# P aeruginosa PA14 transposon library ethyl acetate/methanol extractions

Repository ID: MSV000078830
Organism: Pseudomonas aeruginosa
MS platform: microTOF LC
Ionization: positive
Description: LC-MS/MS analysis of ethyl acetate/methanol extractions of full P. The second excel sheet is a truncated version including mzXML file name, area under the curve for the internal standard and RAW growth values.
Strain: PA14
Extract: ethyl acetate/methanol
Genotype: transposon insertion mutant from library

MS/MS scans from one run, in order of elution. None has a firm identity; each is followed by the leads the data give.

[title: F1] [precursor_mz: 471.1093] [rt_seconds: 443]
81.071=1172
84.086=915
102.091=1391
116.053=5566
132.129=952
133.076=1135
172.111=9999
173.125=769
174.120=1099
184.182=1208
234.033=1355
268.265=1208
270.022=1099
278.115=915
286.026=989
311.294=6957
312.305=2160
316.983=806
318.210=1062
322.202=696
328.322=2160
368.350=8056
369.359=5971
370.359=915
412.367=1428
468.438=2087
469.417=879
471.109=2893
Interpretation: Ion formula probably C26H16N4NaO4+. Another ion of the same compound would help confirm this. Much of the strong signal is not assigned to this ion.

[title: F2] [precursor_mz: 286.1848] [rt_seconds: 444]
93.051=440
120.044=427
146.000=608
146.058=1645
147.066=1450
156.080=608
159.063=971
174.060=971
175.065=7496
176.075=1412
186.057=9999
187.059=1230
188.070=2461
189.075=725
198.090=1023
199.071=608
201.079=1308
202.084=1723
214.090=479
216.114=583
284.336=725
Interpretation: Ion formula probably C18H24NO2+. Confidence 0.73.
Possible structures for C18H23NO2 [M+H]+ (probability): 1-hydroxy-2-(non-1-en-1-yl)quinolin-4-one, CCCCCCCC=Cc1cc(=O)c2ccccc2n1O 12% | not listed 88%
Assigned peaks: 202.084 C12H12NO2+ loss of C6H12 | 198.090 C13H12NO+ loss of C5H12O | 188.070 C11H10NO2+ loss of C7H14 | 186.057 C11H8NO2+ loss of C7H16 | 156.080 C11H10N+ loss of C7H14O2 | 120.044 C7H6NO+ loss of C11H18O

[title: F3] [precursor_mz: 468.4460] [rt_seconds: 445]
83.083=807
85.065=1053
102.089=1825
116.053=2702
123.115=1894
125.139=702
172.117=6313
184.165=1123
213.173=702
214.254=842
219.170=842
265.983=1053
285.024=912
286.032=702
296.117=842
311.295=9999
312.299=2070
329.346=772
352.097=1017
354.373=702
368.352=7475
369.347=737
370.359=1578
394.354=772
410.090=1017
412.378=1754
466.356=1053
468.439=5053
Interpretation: Ion formula probably C29H58NO3+. This scan alone may not settle the call.

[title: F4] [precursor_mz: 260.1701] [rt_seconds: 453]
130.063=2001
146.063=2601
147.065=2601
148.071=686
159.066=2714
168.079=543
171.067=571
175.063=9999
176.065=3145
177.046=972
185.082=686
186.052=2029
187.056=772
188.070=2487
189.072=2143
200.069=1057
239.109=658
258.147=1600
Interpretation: Probably not a sample metabolite as such: calcium adduct ion, CaC15H26N+. This scan alone may not settle the call. Confidence 0.69.

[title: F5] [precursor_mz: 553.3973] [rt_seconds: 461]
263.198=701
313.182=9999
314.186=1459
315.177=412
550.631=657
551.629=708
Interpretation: Likely formula C30H58O5S ([M+Na]+, ion C30H58NaO5S+). Confidence 0.70.
Possible structures for C30H58O5S [M+Na]+ (probability): Didodecyl 3,3'-sulphinylbispropionate, CCCCCCCCCCCCOC(=O)CC[S+]([O-])CCC(=O)OCCCCCCCCCCCC 37% | not listed 63%

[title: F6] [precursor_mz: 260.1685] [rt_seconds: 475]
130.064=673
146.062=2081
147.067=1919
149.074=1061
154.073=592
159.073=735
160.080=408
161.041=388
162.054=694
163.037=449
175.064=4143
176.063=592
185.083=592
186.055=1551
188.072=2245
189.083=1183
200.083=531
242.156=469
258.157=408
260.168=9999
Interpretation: Tentatively 2-heptyl-3-hydroxy-4(1H)-Quinolone, CCCCCCCc1nc2ccccc2c(O)c1O (C16H21NO2, [M+H]+). Confidence 0.52.
Possible structures for C16H21NO2 [M+H]+ (probability): 2-heptyl-3-hydroxy-4(1H)-Quinolone, CCCCCCCc1nc2ccccc2c(O)c1O 52% | not listed 48%
Assigned peaks: 242.156 C16H20NO+ loss of H2O | 188.072 C11H10NO2+ loss of C5H12 | 162.054 C9H8NO2+ loss of C7H14 | 146.062 C9H8NO+ loss of C7H14O | 130.064 C9H8N+ loss of C7H14O2

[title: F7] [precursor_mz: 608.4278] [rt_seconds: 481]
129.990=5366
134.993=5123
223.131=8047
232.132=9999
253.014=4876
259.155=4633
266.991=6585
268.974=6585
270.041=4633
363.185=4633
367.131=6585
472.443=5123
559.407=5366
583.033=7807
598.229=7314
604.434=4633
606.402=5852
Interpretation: Ion formula probably C31H63NO8P+. This scan alone may not settle the call.

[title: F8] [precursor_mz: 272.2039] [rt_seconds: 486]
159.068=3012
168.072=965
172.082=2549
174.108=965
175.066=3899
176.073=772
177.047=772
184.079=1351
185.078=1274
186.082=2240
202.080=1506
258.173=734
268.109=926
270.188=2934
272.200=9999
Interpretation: Ion formula probably C18H26NO+. This scan alone may not settle the call.

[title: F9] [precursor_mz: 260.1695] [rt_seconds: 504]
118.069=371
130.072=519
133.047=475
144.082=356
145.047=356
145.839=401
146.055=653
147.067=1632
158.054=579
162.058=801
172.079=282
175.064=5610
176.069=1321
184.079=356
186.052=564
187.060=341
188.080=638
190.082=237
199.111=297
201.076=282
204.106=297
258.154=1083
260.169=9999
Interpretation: Probably not a sample metabolite as such: calcium adduct ion, CaC15H26N+. This scan alone may not settle the call. Confidence 0.73.

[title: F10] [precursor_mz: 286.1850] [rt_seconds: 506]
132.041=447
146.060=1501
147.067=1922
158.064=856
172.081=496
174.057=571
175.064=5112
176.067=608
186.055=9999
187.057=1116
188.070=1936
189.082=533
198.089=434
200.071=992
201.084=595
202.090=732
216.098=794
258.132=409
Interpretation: Probably not a sample metabolite as such: calcium adduct ion, CaC15H29NNa+. Confidence 0.79.
